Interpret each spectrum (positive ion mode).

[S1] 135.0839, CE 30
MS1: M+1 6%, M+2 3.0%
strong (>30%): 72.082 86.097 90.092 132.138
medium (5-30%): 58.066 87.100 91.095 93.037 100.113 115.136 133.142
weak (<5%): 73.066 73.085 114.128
Mass differences fit C3H6 to 93.037. Small ions: 72.082 C4H10N+. It comes off at 604 s.

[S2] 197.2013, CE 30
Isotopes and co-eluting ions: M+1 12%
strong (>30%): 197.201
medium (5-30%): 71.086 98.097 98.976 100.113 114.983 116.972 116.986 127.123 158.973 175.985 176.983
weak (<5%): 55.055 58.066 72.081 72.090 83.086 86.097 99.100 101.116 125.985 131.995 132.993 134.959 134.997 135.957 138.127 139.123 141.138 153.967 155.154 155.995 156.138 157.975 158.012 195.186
Tentative composition C12H25N2+. The call may need more than this one scan. It comes off at 612 s.

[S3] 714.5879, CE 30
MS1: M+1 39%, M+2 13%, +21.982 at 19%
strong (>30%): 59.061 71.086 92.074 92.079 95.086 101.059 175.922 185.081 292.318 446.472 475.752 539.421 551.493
Tentative composition C41H80NO8+. It comes off at 609 s.

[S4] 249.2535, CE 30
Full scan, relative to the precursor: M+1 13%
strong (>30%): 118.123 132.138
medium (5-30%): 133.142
Small ions: 132.138 C7H18NO+, 118.123 C6H16NO+. It comes off at 607 s.

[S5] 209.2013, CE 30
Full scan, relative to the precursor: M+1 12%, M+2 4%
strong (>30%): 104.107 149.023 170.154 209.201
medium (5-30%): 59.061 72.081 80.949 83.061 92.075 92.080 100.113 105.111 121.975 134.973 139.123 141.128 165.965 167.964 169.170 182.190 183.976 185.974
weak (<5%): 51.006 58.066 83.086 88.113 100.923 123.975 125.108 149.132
Tentative composition C13H25N2+. The call may need more than this one scan. Some main peaks are unassigned, so the spectrum may be mixed. It comes off at 613 s.

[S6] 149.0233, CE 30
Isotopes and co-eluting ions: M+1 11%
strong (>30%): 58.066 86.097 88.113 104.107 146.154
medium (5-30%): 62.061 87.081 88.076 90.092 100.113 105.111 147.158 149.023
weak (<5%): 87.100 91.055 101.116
Not annotated. It comes off at 606 s.

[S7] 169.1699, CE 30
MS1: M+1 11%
strong (>30%): 169.170 [precursor]
medium (5-30%): 71.086 [C5H11+] 72.082 [C4H10N+] 83.086 [C6H11+] 84.081 [C5H10N+] 86.097 [C5H12N+] 100.113 [C6H14N+] 110.097 [C7H12N+] 111.092 [C6H11N2+] 123.117 [C9H15+] 141.127
weak (<5%): 55.055 [C4H7+] 56.050 [C3H6N+] 57.071 [C4H9+] 58.066 [C3H8N+] 69.071 [C5H9+] 70.066 [C4H8N+] 71.050 72.045 73.085 81.071 87.100 89.072 98.097 [C6H12N+] 99.092 [C5H11N2+] 101.116 112.113 [C7H14N+] 113.108 124.121 127.123 [C7H15N2+] 142.131 167.154
Tentative composition C10H21N2+. Confidence 0.56. It comes off at 609 s.

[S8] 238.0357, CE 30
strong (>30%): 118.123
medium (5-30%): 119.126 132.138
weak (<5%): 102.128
Unknown. The spectrum may be mixed. It comes off at 608 s.

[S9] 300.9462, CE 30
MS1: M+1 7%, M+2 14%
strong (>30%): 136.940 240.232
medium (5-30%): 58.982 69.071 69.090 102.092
Small ions: 69.071 C5H9+. It comes off at 606 s.

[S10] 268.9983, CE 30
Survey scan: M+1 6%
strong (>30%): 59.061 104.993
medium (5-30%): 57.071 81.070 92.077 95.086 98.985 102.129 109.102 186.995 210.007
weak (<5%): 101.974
Likely salt cluster ion: C6H9O6Na4+. Confidence 0.97. It comes off at 611 s.

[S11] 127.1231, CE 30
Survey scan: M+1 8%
strong (>30%): 58.066 [C3H8N+] 127.123 [precursor]
medium (5-30%): 56.050 [C3H6N+] 70.066 [C4H8N+] 88.113 [C5H14N+]
weak (<5%): 59.069 72.082 [C4H10N+] 99.081 110.097
Likely formula C7H14N2 ([M+H]+, ion C7H15N2+). Confidence 0.71. It comes off at 604 s.

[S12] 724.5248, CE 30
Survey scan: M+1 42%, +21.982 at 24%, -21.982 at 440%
strong (>30%): 57.071 [C4H9+] 59.061 92.078 95.086 [C7H11+] 120.966 133.087 156.958 164.009 [C2H8NNaO4P+] 184.074 185.076 241.850
medium (5-30%): 67.055 [C5H7+] 89.060 623.262
Tentative composition C39H76NNaO7P+. Likely class: Glycerophospholipids. A better scan would help confirm this. Confidence 0.88. It comes off at 613 s.

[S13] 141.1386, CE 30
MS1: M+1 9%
strong (>30%): 58.066 [C3H8N+] 141.139 [precursor]
medium (5-30%): 56.050 [C3H6N+] 72.082 [C4H10N+] 84.081 [C5H10N+] 102.128 [C6H16N+]
weak (<5%): 57.071 [C4H9+] 59.069 70.066 [C4H8N+] 86.097 [C5H12N+] 139.123
Likely formula C8H16N2 ([M+H]+, ion C8H17N2+). Confidence 0.72. It comes off at 614 s.

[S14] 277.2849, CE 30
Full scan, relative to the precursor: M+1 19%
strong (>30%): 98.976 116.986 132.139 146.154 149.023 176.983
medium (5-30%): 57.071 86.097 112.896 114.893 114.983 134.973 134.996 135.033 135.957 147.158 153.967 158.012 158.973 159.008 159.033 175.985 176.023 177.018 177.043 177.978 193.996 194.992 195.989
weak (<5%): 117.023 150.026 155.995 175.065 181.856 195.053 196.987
Small ions: 132.139 C7H18NO+, 57.071 C4H9+. It comes off at 606 s.

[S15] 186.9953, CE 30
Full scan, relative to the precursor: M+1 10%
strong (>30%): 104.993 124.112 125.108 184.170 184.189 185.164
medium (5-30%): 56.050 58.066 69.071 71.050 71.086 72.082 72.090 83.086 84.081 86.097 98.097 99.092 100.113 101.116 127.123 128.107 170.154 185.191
No confident match or formula. It comes off at 608 s.

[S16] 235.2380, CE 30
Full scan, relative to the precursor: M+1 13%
strong (>30%): 118.123 [C6H16NO+]
medium (5-30%): 119.126 132.138 [C7H18NO+]
Tentative composition C12H31N2O2+. The call may need more than this one scan. Confidence 0.67. It comes off at 612 s.

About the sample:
Organism or sample type: Homo sapiens
Acquired on: Thermo Q Exactive Orbitrap
Study design: Untargeted lipidomics of three human cell types (THP1, K562 and mobilized peripheral blood CD34+ cells) at baseline, focusing on phospholipids relevant to endosomal antiviral immunity. The design compares cell types, each with three replicates, in both ionisation polarities.
Run details: material: cultured cells; strain: mobilized peripheral blood CD34+ cells; chromatography: Reversed phase; ACQUITY UPLC HSS T3 (150 x 2.1mm,1.8um); group: mPB-CD34+
Study: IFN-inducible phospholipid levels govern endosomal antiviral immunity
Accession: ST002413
